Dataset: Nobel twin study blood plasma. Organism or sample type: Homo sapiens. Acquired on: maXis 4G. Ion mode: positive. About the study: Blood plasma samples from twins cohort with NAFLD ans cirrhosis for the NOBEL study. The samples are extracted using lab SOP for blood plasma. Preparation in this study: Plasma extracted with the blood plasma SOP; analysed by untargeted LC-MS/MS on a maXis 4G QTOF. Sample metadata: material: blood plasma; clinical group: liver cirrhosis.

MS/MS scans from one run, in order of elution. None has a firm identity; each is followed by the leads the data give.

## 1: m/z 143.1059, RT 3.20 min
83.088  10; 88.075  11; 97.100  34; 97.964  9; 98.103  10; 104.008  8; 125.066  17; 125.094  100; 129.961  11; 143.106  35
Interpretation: The ion is C8H15O2+. A better scan would help confirm this.

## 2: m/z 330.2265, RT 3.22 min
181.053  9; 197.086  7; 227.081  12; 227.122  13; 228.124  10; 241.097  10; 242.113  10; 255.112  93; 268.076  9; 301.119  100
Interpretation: Ion formula probably C17H32NO5+. A better scan would help confirm this. Some main peaks are unassigned, so the spectrum may be mixed.

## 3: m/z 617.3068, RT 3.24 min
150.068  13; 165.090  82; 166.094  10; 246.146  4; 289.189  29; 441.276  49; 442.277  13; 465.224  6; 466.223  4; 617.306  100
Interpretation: Ion C32H45N2O10+, likely [M+H]+ of C32H44N2O10; structure open.
Ranked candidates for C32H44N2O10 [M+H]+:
- COc1ccc(CCN(CCCC(C#N)(c2ccc(OC)c(OC)c2)C(C)C)C2OC(C(=O)O)C(O)C(O)C2O)cc1OC (0.46)
- COc1ccc(CCN(C)CCCC(C#N)(c2ccc(OC3OC(C(=O)O)C(O)C(O)C3O)c(OC)c2)C(C)C)cc1OC (in silico) (0.05)
- something else (0.49)
Fragment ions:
- 150.068: C9H10O2+•
- 165.090: C10H13O2+
- 289.189: C17H25N2O2+
- 441.276: C31H37O2+ (CH8N2O8 lost)
- 465.224: C28H33O6+ (C4H12N2O4 lost)
- 617.306: C32H45N2O10+ precursor

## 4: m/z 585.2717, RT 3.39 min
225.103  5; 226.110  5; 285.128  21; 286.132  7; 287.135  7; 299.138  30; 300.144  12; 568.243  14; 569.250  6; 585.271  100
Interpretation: Ion formula probably C33H37N4O6+.
Ranked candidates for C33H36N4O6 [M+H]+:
- C=CC1=C(C)C(=O)NC1=Cc1[nH]c(Cc2[nH]c(C=C3N=C4OCCC4=C3C)c(C)c2CCC(=O)O)c(CCC(=O)O)c1C (0.07)
- C=C=c1c(C)c(O)[nH]c1=Cc1[nH]c(Cc2[nH]c(C=c3[nH]c(O)c(C)c3=C=C)c(C)c2CCC(=O)O)c(CCC(=O)O)c1C (0.07)
- Lumirubin, C=CC1=C(C)C(=Cc2[nH]c(CC3=C(CCC(=O)O)C4(C)CC=C5C(=CC4=N3)NC(=O)C5C)c(CCC(=O)O)c2C)NC1=O (0.07)
- CC=C1C(=Cc2[nH]c(C=c3[nH]c4c(c3CCC(=O)O)CCC3=C(CC)C(=O)N=C3C=4)c(CCC(=O)O)c2C)NC(=O)C1C (0.04)
- something else (0.75)
Fragment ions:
- 226.110: C14H14N2O+•
- 299.138: C17H19N2O3+
- 568.243: C33H34N3O6+ (NH3 lost)
- 569.250: C33H35N3O6+•
- 585.271: C33H37N4O6+ precursor

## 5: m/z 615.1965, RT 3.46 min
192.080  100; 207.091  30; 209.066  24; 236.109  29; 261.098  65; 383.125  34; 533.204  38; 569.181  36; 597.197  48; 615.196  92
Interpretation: Ion C28H32ClN6O8+, likely [M+H]+ of C28H31ClN6O8; structure open.
Ranked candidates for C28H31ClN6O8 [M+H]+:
- O=C(O)C1OC(n2nnnc2-c2ccccc2-c2ccc(Cn3c(CCCCO)nc(Cl)c3CO)cc2)C(O)C(O)C1O (in silico) (0.09)
- O=C(O)C1OC(n2nnc(-c3ccccc3-c3ccc(Cn4c(CCCCO)nc(Cl)c4CO)cc3)n2)C(O)C(O)C1O (in silico) (0.07)
- something else (0.84)
Fragment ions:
- 192.080: C14H10N+
- 207.091: C14H11N2+
- 209.066: C8H9N4O3+
- 261.098: C12H13N4O3+
- 615.196: C28H32ClN6O8+ precursor

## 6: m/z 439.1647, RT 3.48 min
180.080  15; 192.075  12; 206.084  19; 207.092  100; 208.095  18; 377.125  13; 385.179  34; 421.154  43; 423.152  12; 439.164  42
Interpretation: [M+H]+ of C22H23ClN6O2; a weak lead is CC(O)CCc1nc(Cl)c(CO)n1Cc1ccc(-c2ccccc2-c2nn[nH]n2)cc1 or something close to it.
Ranked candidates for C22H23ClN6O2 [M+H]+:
- CC(O)CCc1nc(Cl)c(CO)n1Cc1ccc(-c2ccccc2-c2nn[nH]n2)cc1 (0.05)
- CCCC(O)c1nc(Cl)c(CO)n1Cc1ccc(-c2ccccc2-c2nn[nH]n2)cc1 (0.05)
- something else (0.90)
Fragment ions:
- 180.080: C13H10N+
- 192.075: C9H10N3O2+
- 206.084: C14H10N2+•
- 207.092: C14H11N2+
- 377.125: C20H18ClN6+ (C2H6O2 lost)
- 421.154: C22H22ClN6O+ (H2O lost)
- 439.164: C22H24ClN6O2+ precursor

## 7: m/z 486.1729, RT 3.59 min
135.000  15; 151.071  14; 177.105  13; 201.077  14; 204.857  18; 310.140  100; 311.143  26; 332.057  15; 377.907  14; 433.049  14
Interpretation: The ion is C23H29NNaO9+. This ion alone may not settle the call.

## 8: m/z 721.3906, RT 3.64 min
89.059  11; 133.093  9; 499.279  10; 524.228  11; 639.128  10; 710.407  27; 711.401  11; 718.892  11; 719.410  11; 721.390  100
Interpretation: Ion formula probably C42H57O10+. A better scan would help confirm this.

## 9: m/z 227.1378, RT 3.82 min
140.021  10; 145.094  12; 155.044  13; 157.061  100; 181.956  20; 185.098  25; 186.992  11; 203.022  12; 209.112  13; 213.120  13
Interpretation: The ion is C11H19N2O3+. A better scan would help confirm this.

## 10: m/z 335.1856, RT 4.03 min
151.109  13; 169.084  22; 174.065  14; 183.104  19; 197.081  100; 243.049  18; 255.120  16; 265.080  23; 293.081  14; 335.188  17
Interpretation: Ion formula probably C19H27O5+. A better scan would help confirm this. Some main peaks are unassigned, so the spectrum may be mixed.

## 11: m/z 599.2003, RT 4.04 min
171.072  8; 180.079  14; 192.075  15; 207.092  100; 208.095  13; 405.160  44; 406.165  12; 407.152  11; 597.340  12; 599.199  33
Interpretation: Ion C28H32ClN6O7+, likely [M+H]+ of C28H31ClN6O7; structure open.
Ranked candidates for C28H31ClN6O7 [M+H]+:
- losartan n2-glucuronide, CCCCc1nc(Cl)c(CO)n1Cc1ccc(-c2ccccc2-c2nnn(C3OC(C(=O)O)C(O)C(O)C3O)n2)cc1 (0.43)
- CCCCc1nc(Cl)c(COC2OC(C(=O)O)C(O)C(O)C2O)n1Cc1ccc(-c2ccccc2-c2nn[nH]n2)cc1 (0.18)
- something else (0.39)
Fragment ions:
- 180.079: C13H10N+
- 192.075: C9H10N3O2+
- 407.152: C24H24ClN2O2+ (C4H8N4O5 lost)
- 599.199: C28H32ClN6O7+ precursor

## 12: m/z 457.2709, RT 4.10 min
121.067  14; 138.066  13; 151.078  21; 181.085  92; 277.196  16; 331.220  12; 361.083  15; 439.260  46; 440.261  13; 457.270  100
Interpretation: Ion formula probably C26H37N2O5+. A better scan would help confirm this.

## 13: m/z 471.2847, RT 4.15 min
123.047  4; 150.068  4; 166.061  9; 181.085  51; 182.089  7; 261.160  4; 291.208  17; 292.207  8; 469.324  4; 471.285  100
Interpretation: Ion C27H39N2O5+, likely [M+H]+ of C27H38N2O5; structure open.
Fragment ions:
- 166.061: C9H10O3+•
- 181.085: C10H13O3+
- 261.160: C15H21N2O2+
- 471.285: C27H39N2O5+ precursor

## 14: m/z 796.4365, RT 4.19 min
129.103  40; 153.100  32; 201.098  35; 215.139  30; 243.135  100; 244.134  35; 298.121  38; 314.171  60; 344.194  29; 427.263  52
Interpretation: Fragments with one fitting formula: 129.103 C6H13N2O+. No formula scored well. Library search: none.

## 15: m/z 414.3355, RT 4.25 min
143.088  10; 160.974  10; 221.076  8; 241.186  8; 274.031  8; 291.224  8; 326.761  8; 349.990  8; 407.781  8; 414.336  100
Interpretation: No formula scored well. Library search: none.

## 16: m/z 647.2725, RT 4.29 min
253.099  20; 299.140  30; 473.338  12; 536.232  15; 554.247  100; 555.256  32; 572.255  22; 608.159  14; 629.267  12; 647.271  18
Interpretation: No formula scored well. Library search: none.

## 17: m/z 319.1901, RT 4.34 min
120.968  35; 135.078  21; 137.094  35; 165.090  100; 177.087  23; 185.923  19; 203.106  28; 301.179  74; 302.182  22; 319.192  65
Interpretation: Mass differences fit H2O to 301.179. No formula scored well. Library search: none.

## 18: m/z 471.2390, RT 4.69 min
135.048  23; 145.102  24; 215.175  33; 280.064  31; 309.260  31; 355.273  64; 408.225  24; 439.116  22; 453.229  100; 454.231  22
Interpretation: Ion formula probably C24H39O7S+. A better scan would help confirm this. Some main peaks are unassigned, so the spectrum may be mixed.

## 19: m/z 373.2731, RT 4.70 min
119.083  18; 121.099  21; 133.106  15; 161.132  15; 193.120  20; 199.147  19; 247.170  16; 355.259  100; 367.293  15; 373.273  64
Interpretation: The ion is C24H37O3+.

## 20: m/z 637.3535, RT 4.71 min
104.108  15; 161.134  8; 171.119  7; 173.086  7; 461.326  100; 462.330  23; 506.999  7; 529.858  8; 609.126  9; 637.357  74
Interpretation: Ion C32H54NaO11+, likely [M+Na]+ of C32H54O11; structure open. A better scan would help confirm this.
Fragment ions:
- 461.326: C28H45O5+ (C4H9NaO6 lost)
- 637.357: C32H54NaO11+ precursor

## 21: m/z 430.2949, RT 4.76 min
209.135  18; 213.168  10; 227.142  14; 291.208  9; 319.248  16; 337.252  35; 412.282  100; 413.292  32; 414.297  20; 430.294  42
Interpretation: [M+H-2H2O]+ of C26H43NO6; best candidate, uncertain: glycocholic acid, CC(CCC(=O)NCC(=O)O)C1CCC2C3C(O)CC4CC(O)CCC4(C)C3CC(O)C12C.
Ranked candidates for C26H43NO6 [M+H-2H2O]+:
- glycocholic acid, CC(CCC(=O)NCC(=O)O)C1CCC2C3C(O)CC4CC(O)CCC4(C)C3CC(O)C12C (0.69)
- CC(CCC(=O)NCC(=O)O)C1CCC2C3(O)CCC4CC(O)CCC4(C)C3CC(O)C12C (0.03)
- something else (0.28)
Fragment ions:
- 227.142: C16H19O+
- 337.252: C24H33O+ (C2H7NO3 lost)
- 412.282: C26H38NO3+ (H2O lost)
- 413.292: C26H39NO3+•
- 430.294: C26H40NO4+ precursor

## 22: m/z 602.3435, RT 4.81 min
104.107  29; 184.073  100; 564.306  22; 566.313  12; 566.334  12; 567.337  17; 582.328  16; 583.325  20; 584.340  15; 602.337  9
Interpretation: A weak lead: PC 22:4;O, C30H52NO9P, [M+H]+.
Fragment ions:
- 104.107: C5H14NO+
- 184.073: C5H15NO4P+
- 583.325: C30H50NO8P+•
- 602.337: C30H53NO9P+ precursor

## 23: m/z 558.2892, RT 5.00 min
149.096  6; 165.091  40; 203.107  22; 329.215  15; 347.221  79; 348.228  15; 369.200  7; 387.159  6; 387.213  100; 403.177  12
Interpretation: Ion C27H44NO11+, likely [M+NH4]+ of C27H40O11; structure open.
Fragment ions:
- 149.096: C10H13O+
- 165.091: C10H13O2+
- 203.107: C13H15O2+
- 347.221: C21H31O4+
- 348.228: C21H32O4+•

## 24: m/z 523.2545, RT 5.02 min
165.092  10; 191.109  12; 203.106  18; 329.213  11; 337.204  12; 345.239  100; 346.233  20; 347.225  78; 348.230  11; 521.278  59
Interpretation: No formula scored well. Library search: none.

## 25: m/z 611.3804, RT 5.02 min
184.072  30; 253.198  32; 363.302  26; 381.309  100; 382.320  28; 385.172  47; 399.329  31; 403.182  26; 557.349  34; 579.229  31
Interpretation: Mass differences fit 3 H2O to 557.349. No formula scored well. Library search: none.

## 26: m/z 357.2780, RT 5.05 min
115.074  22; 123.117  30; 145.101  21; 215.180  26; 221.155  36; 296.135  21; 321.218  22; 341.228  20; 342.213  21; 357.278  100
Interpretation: Ion formula probably C24H37O2+. A better scan would help confirm this. Some main peaks are unassigned, so the spectrum may be mixed.

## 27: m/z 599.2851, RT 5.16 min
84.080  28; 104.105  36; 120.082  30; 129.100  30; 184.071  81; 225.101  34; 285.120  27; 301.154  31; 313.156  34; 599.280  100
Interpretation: Fragments with one fitting formula: 84.080 C5H10N+. Commonly read as 84.080 (lysine or pipecolate immonium), though other structures fit. No formula scored well. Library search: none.

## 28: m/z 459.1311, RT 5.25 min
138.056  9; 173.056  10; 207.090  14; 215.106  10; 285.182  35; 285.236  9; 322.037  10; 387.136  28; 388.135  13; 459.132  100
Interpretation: Ion formula probably C22H21ClN6NaO2+. A better scan would help confirm this.

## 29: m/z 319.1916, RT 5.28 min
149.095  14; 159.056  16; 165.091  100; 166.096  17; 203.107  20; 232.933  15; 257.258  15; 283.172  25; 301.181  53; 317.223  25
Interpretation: Mass differences fit H2O to 301.181. Fragments with one fitting formula: 165.091 C10H13O2+. No formula scored well. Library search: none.

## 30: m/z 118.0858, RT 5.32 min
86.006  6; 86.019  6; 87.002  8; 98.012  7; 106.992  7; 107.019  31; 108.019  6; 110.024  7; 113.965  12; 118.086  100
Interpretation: No formula scored well. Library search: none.

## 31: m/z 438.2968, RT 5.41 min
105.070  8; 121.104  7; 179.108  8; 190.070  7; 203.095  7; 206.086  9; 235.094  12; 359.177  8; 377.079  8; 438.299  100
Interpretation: The ion is C26H41NNaO3+. This ion alone may not settle the call.

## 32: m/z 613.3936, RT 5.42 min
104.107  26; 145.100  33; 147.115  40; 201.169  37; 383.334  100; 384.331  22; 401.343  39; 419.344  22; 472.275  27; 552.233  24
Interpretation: The ion is C33H57O10+. A better scan would help confirm this. Some main peaks are unassigned, so the spectrum may be mixed.

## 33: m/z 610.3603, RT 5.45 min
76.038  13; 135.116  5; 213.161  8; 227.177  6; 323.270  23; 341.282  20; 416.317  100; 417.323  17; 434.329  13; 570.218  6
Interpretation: Ion formula probably C32H52NO10+.

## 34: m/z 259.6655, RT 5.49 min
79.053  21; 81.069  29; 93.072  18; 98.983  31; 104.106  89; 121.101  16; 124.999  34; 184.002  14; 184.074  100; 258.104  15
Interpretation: No formula scored well. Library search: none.
